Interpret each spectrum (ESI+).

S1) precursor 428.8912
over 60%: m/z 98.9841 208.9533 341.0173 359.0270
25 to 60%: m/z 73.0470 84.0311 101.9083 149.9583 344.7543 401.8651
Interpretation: Ion formula probably C9H16Cl6O4P+. The spectrum may be mixed. tR 23.0 min. CE 21.

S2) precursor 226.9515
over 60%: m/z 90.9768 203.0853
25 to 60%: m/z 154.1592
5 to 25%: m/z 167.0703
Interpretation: Reads as inorganic or metal-containing ion. This scan alone may not settle the call. Estimated probability 0.78. The spectrum may be mixed. tR 23.0 min. CE 21.

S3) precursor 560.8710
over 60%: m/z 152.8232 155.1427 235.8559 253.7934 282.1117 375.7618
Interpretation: Reads as inorganic or metal-containing ion. Estimated probability 0.65. tR 23.0 min. CE 21.

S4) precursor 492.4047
over 60%: m/z 102.1277 [C6H16N+]
5 to 25%: m/z 74.6815 76.4878 78.7053 84.9161 97.5497 107.4624 120.4703 156.5293 158.9644
Interpretation: Ion formula probably C30H54NO4+. Estimated probability 0.83. tR 23.0 min. CE 21.

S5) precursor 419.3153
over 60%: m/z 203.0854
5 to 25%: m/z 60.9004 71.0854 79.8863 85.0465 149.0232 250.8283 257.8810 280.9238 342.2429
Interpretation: Ion formula probably C26H43O4+. tR 23.1 min. CE 21.

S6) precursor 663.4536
over 60%: m/z 495.2667 [C30H40O4P+] 551.3268 [C34H48O4P+] 663.4517 [precursor]
25 to 60%: m/z 206.1275 398.8336 607.3909 [C38H56O4P+]
Interpretation: Tentatively Tris(2,4-di-tert-butylphenyl)phosphate, CC(C)(C)c1ccc(OP(=O)(Oc2ccc(C(C)(C)C)cc2C(C)(C)C)Oc2ccc(C(C)(C)C)cc2C(C)(C)C)c(C(C)(C)C)c1 (C42H63O4P, [M+H]+). Likely class: Organic phosphoric acids and derivatives. Estimated probability 0.51. tR 23.2 min. CE 21.
Structure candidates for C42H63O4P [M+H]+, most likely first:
Tris(2,4-di-tert-butylphenyl)phosphate, CC(C)(C)c1ccc(OP(=O)(Oc2ccc(C(C)(C)C)cc2C(C)(C)C)Oc2ccc(C(C)(C)C)cc2C(C)(C)C)c(C(C)(C)C)c1: 51%
not listed: 49%

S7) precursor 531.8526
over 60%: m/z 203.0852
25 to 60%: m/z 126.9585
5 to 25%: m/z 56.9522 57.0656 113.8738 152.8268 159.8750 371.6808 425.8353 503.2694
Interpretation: Reads as inorganic or metal-containing ion. Estimated probability 0.65. tR 23.2 min. CE 21.

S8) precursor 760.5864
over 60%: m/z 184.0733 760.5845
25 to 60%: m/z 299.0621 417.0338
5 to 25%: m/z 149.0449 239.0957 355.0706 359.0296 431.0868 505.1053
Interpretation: C42H83NO8P+; most likely C42H82NO8P as [M+H]+. No structure assigned. The spectrum may be mixed. tR 23.2 min. CE 21.

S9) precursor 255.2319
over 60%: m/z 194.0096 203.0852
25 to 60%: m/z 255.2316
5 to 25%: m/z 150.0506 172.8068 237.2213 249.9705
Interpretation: Ion formula probably C16H31O2+. Some main peaks are unassigned, so the spectrum may be mixed. tR 23.2 min. CE 21.

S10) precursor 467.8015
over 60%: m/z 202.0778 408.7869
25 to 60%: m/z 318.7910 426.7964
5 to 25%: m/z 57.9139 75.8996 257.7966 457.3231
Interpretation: Reads as inorganic or metal-containing ion. Estimated probability 0.65. tR 23.3 min. CE 21.

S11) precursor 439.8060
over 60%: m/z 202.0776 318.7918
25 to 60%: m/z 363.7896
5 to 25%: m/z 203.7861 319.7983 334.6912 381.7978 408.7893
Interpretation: Reads as inorganic or metal-containing ion. Estimated probability 0.80. tR 23.3 min. CE 21.

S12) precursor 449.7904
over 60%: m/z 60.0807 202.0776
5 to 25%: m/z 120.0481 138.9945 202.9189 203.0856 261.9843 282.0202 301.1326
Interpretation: Reads as inorganic or metal-containing ion. This scan alone may not settle the call. Estimated probability 0.78. The spectrum may be mixed. tR 23.3 min. CE 21.

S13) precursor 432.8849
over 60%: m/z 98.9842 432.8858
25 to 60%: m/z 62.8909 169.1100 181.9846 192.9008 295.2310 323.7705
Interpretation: Reads as inorganic or metal-containing ion. Estimated probability 0.65. tR 23.3 min. CE 21.

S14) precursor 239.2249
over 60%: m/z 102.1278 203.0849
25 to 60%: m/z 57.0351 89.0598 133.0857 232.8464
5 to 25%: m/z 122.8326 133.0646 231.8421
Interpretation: Unassigned. The spectrum may be mixed. tR 23.4 min. CE 21.

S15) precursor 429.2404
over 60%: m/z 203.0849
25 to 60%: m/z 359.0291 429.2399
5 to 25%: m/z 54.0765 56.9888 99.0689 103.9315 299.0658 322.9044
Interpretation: Reads as siloxane background ion. This scan alone may not settle the call. Estimated probability 0.93. tR 23.4 min. CE 21.

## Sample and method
Source: Homo sapiens; human cytomegalovirus
Acquired on: Thermo Orbitrap Exploris 240
Study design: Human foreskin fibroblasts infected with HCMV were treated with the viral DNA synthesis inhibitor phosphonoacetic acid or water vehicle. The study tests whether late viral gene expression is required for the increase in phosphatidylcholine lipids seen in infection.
This injection: dose: 100 ug/mL; strain: primary human foreskin fibroblasts (HFF); time: 72 hours post infection; treatment: HCMV infection with phosphonoacetic acid; material: cultured primary fibroblast cells; method: positive mode, reversed phase C18
Title: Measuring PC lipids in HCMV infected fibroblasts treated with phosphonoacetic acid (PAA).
